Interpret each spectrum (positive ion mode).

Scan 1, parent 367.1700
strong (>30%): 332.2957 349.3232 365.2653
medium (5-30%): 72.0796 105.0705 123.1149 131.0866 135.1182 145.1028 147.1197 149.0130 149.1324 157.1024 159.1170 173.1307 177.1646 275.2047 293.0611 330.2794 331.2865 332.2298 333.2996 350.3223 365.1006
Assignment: By mass alone: 159.1170 C12H15+, 149.1324 C11H17+, 105.0705 C8H9+. It comes off at 312 s.

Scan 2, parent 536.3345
strong (>30%): 184.0734
medium (5-30%): 104.1070 [C5H14NO+] 124.9997 [C2H6O4P+] 185.0767 518.3243 [C26H49NO7P+ (loss of H2O)] 536.3347 [C26H51NO8P+ (precursor)]
weak (<5%): 86.0969 [C5H12N+] 258.1099 519.3282
Assignment: A weak lead: LPC 18:2;O, C26H50NO8P, [M+H]+. It comes off at 313 s.

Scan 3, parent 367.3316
strong (>30%): 332.2949 [C22H38NO+ (loss of H2O + NH3)] 349.3218 [C22H41N2O+ (loss of H2O)]
medium (5-30%): 72.0806 [C4H10N+] 95.0862 [C7H11+] 107.0864 [C8H11+] 121.1016 [C9H13+] 333.2978 350.3232 365.2685
weak (<5%): 79.0541 81.0706 93.0716 109.1015 [C8H13+] 131.0860 133.1004 135.1165 [C10H15+] 145.1008 147.1162 149.1311 161.1329 163.1479 173.1310 177.1640 243.2122 261.2222 334.3007
Assignment: Likely formula C22H42N2O2 ([M+H]+, ion C22H43N2O2+). It comes off at 313 s.

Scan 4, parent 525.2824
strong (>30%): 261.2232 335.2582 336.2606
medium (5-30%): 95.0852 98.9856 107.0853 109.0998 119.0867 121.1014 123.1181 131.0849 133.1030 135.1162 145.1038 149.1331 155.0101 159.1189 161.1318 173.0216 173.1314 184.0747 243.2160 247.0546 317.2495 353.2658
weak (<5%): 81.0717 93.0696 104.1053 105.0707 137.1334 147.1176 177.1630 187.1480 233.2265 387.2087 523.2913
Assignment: By mass alone: 149.1331 C11H17+, 121.1014 C9H13+, 107.0853 C8H11+, 95.0852 C7H11+. It comes off at 316 s.

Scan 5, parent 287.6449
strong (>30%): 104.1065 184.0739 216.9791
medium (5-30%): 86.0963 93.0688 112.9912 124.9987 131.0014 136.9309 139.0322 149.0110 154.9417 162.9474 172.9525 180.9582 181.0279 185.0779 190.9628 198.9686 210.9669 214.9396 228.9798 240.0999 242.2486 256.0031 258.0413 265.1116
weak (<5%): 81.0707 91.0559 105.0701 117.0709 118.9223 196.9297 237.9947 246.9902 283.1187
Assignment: By mass alone: 86.0963 C5H12N+. It comes off at 326 s.

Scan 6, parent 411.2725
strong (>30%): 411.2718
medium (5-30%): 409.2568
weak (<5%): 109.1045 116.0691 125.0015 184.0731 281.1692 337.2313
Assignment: Composition C21H40NaO6+; not identified further. Another ion of the same compound would help confirm this. It comes off at 331 s.

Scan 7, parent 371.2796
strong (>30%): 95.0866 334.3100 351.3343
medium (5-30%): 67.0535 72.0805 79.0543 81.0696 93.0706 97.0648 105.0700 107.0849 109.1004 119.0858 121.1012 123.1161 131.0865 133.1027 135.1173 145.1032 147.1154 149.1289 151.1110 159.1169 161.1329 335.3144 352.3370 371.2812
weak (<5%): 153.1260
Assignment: Composition C21H39O5+; not identified further. Another ion of the same compound would help confirm this. Some main peaks are unassigned, so the spectrum may be mixed. It comes off at 332 s.

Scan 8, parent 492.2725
strong (>30%): 151.1126 [C10H15O+] 277.2162 [C18H29O2+] 351.2544 [C21H35O4+]
medium (5-30%): 95.0491 [C6H7O+] 95.0873 98.9825 105.0696 [C8H9+] 107.0848 [C8H11+] 109.1004 [C8H13+] 125.0983 133.1004 [C10H13+] 135.1177 [C10H15+] 147.1174 [C11H15+] 149.1332 [C11H17+] 152.1159 153.0899 155.0104 [C3H8O5P+] 161.1323 [C12H17+] 165.1276 [C11H17O+] 173.0210 [C3H10O6P+] 175.1470 179.1409 184.0735 196.1323 [C11H18NO2+] 227.1297 [C15H17NO+•] 231.2131 241.1967 249.2225 259.2063 [C18H27O+] 278.2197 279.2208 307.0910 320.2594 [C20H34NO2+] 352.2563 353.2621 431.2192 [C21H36O7P+ (loss of C2H7NO)]
Assignment: Ion formula probably C23H43NO8P+. Likely class: Glycerophospholipids. It comes off at 332 s.

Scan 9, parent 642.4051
strong (>30%): 206.1028 [C8H16NO5+] 342.3011 [C20H40NO3+] 462.3430 [C24H48NO7+] 624.3964 [C30H58NO12+ (loss of H2O)] 625.3983 642.4080 [C30H60NO13+ (precursor)]
medium (5-30%): 145.0497 [C6H9O4+] 170.0810 [C8H12NO3+] 188.0927 [C8H14NO4+] 204.0865 [C8H14NO5+] 207.1049 282.2812 300.2907 [C18H38NO2+] 318.2994 [C18H40NO3+] 324.2910 [C20H38NO2+] 333.2053 [C20H29O4+] 335.2227 [C20H31O4+] 343.3025 368.1539 384.3094 396.3121 408.3113 426.3210 427.3252 444.3335 [C24H46NO6+] 445.3363 463.3458 480.3524 [C24H50NO8+] 606.3868 [C30H56NO11+ (loss of 2 H2O)] 607.3886 626.4018
weak (<5%): 85.0292 [C4H5O2+] 86.0597 [C4H8NO+] 97.0276 [C5H5O2+] 144.0671 546.3613
Assignment: Likely formula C30H59NO13 ([M+H]+, ion C30H60NO13+). It comes off at 342 s.
Chance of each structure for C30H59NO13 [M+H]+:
CCCCCCCCCCCCCCC(O)C(O)C(N)C(O)C1OC(CO)C(OC2OC(CO)C(O)C(O)C2O)C(O)C1O (0.14)
CCCCCCCCCCCCCCCC(O)C(N)C(O)C1(CO)OC(OC2C(CO)OC(O)C(O)C2O)C(O)C(O)C1O (0.08)
CCCCCCCCCCCCCCC(O)C(O)C(CO)NCC1(O)OCC(O)C(OC2OC(CO)C(O)C(O)C2O)C1O (0.06)
other (0.72)

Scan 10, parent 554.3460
strong (>30%): 184.0731
medium (5-30%): 86.0971 [C5H12N+] 104.1074 [C5H14NO+] 185.0766 222.0878 256.0962 [C15H14NO3+] 299.1146 312.1209 [C11H23NO7P+] 326.1341 499.2435 520.3389 536.3330 [C26H51NO8P+ (loss of H2O)] 554.3478 [C26H53NO9P+ (precursor)]
weak (<5%): 105.1107 186.0711 239.0967 257.0978 282.1107 340.1536 354.1660 356.1503 375.2416 383.2074 412.2074 519.3279 521.3386 537.2768
Assignment: Likely formula C26H52NO9P ([M+H]+, ion C26H53NO9P+). Likely class: Glycerophospholipids. It comes off at 346 s.
Chance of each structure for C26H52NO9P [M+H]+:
CC(=O)OC(COCCCCCCCCCCCCCCCC(=O)O)COP(=O)([O-])OCC[N+](C)(C)C (0.24)
CCCCCCCCC1OC1CCCCCCCC(=O)OCC(COP(=O)([O-])OCC[N+](C)(C)C)OO (in silico) (0.05)
other (0.71)

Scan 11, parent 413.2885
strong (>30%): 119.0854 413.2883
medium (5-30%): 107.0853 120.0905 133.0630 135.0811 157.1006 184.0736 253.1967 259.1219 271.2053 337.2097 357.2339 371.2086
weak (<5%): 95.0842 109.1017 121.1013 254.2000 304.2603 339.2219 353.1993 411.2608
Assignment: By mass alone: 157.1006 C12H13+, 135.0811 C9H11O+, 121.1013 C9H13+, 119.0854 C9H11+, 109.1017 C8H13+, 107.0853 C8H11+. It comes off at 353 s.

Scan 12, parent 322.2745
strong (>30%): 79.0543 [C6H7+] 81.0699 [C6H9+] 91.0544 [C7H7+] 93.0696 [C7H9+] 95.0855 [C7H11+] 105.0696 [C8H9+] 107.0857 [C8H11+] 109.1015 [C8H13+] 121.1014 [C9H13+] 131.0850 [C10H11+] 135.1171 [C10H15+] 149.1327 [C11H17+] 261.2216 [C18H29O+ (loss of C2H7NO)]
medium (5-30%): 62.0603 [C2H8NO+] 67.0549 [C5H7+] 94.0732 95.0498 [C6H7O+] 105.0446 108.0886 117.0698 [C9H9+] 119.0855 [C9H11+] 123.1166 [C9H15+] 133.1003 [C10H13+] 145.1016 [C11H13+] 147.1173 [C11H15+] 159.1175 [C12H15+] 161.1327 [C12H17+] 163.1486 [C12H19+] 173.1321 [C13H17+] 175.1493 177.1638 [C13H21+] 187.1485 243.2111 [C18H27+ (loss of C2H9NO2)] 304.2641 [C20H34NO+ (loss of H2O)] 305.2538 322.2732 [C20H36NO2+ (precursor)]
Assignment: A weak lead: NAE 18:3, C20H35NO2, [M+H]+. It comes off at 354 s.

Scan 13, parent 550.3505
strong (>30%): 184.0735
medium (5-30%): 104.1071 [C5H14NO+] 185.0769 518.3246 [C26H49NO7P+ (loss of CH4O)] 519.3275
weak (<5%): 86.0967 124.9998 258.1101 500.3143
Assignment: Probably PC 19:1, C27H52NO8P, as [M+H]+. It comes off at 357 s.

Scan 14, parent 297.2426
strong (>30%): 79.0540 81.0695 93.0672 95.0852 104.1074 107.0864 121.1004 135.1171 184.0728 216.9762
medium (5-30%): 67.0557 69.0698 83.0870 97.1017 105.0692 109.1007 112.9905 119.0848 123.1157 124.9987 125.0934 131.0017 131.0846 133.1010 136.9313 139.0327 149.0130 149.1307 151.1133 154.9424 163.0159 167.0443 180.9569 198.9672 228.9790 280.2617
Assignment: By mass alone: 135.1171 C10H15+, 109.1007 C8H13+, 104.1074 C5H14NO+, 97.1017 C7H13+, 95.0852 C7H11+, 81.0695 C6H9+, 79.0540 C6H7+, 69.0698 C5H9+. Often a marker: 104.1074 (choline); isomers are possible. It comes off at 360 s.

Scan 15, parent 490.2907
strong (>30%): 431.2163 [C19H37NaO7P+ (loss of C3H9N)]
medium (5-30%): 86.0958 [C5H12N+] 104.1062 [C5H14NO+] 146.9815 [C2H5NaO4P+] 285.2428 [C17H33O3+] 432.2213 490.2914 [C22H46NNaO7P+ (precursor)]
weak (<5%): 105.1096 184.0715 211.2063 216.9795 286.2469 387.1851 433.2189
Assignment: A weak lead: LPC 14:0, C22H46NO7P, [M+Na]+. It comes off at 362 s.

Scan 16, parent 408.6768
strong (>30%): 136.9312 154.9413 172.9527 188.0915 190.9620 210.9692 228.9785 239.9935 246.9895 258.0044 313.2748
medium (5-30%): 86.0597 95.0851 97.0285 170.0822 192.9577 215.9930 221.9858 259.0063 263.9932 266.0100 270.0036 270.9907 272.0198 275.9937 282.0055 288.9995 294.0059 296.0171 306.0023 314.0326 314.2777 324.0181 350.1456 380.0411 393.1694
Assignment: By mass alone: 97.0285 C5H5O2+, 95.0851 C7H11+, 86.0597 C4H8NO+. It comes off at 375 s.

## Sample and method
Source given for the study: food metagenome
Acquired on: maXis
Preparation in this study: Foods extracted in ethanol; C18 reversed-phase UHPLC on a Bruker maXis Impact, positive polarity LC-MS/MS.
Method: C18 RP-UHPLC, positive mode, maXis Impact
Extract: ethanol
Dose: 1x dilution
Material: food
Data set: FOOD Project - Plate 1
Tags: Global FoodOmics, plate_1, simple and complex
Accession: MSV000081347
